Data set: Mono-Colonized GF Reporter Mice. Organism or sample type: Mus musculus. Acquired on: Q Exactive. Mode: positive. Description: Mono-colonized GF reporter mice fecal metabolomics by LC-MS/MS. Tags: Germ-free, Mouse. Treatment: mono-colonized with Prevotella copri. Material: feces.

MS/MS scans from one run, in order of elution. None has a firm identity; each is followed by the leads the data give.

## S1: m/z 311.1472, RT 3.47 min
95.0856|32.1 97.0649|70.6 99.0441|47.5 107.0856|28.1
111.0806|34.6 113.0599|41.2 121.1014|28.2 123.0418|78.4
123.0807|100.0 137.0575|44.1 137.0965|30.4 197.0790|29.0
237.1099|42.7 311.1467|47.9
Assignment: Best ion formula, uncertain: C14H24NaO6+. Confidence 0.62.
Peak assignments: 95.0856 C7H11+; 97.0649 C6H9O+; 99.0441 C5H7O2+; 107.0856 C8H11+; 111.0806 C7H11O+; 113.0599 C6H9O2+; 123.0418 C5H8NaO2+; 137.0575 C6H10NaO2+; 197.0790 C8H14NaO4+; 237.1099 C11H18NaO4+ (loss of C3H6O2); 311.1467 C14H24NaO6+ precursor

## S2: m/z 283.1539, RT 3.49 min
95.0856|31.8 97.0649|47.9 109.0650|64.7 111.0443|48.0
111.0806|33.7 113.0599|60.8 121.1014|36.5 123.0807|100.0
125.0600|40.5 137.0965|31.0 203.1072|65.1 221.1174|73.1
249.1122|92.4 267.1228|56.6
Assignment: Ion C15H23O5+, likely [M+H]+ of C15H22O5; structure open. Confidence 0.78.
Peak assignments: 95.0856 C7H11+; 97.0649 C6H9O+; 109.0650 C7H9O+; 111.0443 C6H7O2+; 111.0806 C7H11O+; 113.0599 C6H9O2+; 125.0600 C7H9O2+; 203.1072 C13H15O2+ (loss of C2H8O3); 221.1174 C13H17O3+ (loss of C2H6O2); 249.1122 C14H17O4+ (loss of CH6O); 267.1228 C14H19O5+ (loss of CH4)

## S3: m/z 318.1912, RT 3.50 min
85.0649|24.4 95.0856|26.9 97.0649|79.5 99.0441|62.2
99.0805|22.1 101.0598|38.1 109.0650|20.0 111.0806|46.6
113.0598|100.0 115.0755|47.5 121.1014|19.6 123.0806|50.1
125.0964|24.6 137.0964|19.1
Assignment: Ion C15H28NO6+, likely [M+NH4]+ of C15H24O6; structure open. Confidence 0.83.
Peak assignments: 85.0649 C5H9O+; 95.0856 C7H11+; 97.0649 C6H9O+; 99.0441 C5H7O2+; 99.0805 C6H11O+; 101.0598 C5H9O2+; 109.0650 C7H9O+; 111.0806 C7H11O+; 113.0598 C6H9O2+; 115.0755 C6H11O2+

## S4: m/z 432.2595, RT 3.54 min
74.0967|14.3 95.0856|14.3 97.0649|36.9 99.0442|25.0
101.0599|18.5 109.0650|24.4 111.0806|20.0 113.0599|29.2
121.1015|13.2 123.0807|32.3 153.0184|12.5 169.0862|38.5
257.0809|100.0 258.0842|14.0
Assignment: Ion C21H38NO8+, likely [M+NH4]+ of C21H34O8; structure open. A better scan would help confirm this. Confidence 0.75.
Peak assignments: 95.0856 C7H11+; 97.0649 C6H9O+; 99.0442 C5H7O2+; 101.0599 C5H9O2+; 109.0650 C7H9O+; 111.0806 C7H11O+; 113.0599 C6H9O2+; 153.0184 C7H5O4+; 169.0862 C9H13O3+

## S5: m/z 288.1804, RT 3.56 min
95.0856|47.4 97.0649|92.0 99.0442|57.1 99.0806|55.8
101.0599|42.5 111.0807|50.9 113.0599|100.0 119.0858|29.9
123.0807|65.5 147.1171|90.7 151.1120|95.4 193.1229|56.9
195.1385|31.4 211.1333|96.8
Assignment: Ion C14H26NO5+, likely [M+NH4]+ of C14H22O5; structure open. A better scan would help confirm this. Confidence 0.86.
Peak assignments: 95.0856 C7H11+; 97.0649 C6H9O+; 99.0442 C5H7O2+; 99.0806 C6H11O+; 101.0599 C5H9O2+; 111.0807 C7H11O+; 113.0599 C6H9O2+; 119.0858 C9H11+; 147.1171 C11H15+; 151.1120 C10H15O+; 193.1229 C12H17O2+ (loss of C2H9NO3); 195.1385 C12H19O2+ (loss of C2H7NO3); 211.1333 C12H19O3+ (loss of C2H7NO2)

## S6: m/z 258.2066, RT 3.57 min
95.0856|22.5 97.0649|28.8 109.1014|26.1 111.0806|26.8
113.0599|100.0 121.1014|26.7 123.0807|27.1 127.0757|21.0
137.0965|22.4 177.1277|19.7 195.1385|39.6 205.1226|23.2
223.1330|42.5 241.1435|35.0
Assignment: Ion C14H28NO3+, likely [M+NH4]+ of C14H24O3; structure open. Confidence 0.78.
Peak assignments: 95.0856 C7H11+; 97.0649 C6H9O+; 109.1014 C8H13+; 111.0806 C7H11O+; 113.0599 C6H9O2+; 127.0757 C7H11O2+; 177.1277 C12H17O+ (loss of C2H11NO2); 195.1385 C12H19O2+ (loss of C2H9NO)

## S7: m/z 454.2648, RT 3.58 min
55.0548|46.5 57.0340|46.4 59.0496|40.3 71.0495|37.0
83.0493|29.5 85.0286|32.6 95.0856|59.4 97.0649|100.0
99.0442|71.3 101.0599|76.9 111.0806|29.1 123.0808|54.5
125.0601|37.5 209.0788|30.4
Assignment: Ion C20H40NO10+, likely [M+NH4]+ of C20H36O10; structure open. Confidence 0.83.
Peak assignments: 55.0548 C4H7+; 57.0340 C3H5O+; 59.0496 C3H7O+; 71.0495 C4H7O+; 83.0493 C5H7O+; 85.0286 C4H5O2+; 95.0856 C7H11+; 97.0649 C6H9O+; 99.0442 C5H7O2+; 101.0599 C5H9O2+; 111.0806 C7H11O+; 125.0601 C7H9O2+

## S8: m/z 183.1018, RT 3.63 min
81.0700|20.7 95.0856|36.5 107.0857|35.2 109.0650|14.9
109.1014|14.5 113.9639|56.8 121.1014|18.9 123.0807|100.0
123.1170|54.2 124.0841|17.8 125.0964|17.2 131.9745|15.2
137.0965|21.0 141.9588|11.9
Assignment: Ion C10H15O3+, likely [M+H]+ of C10H14O3; structure open. Confidence 0.83.
Peak assignments: 81.0700 C6H9+; 95.0856 C7H11+ (loss of C3H4O3); 107.0857 C8H11+ (loss of C2H4O3); 109.0650 C7H9O+ (loss of C3H6O2); 109.1014 C8H13+ (loss of C2H2O3)
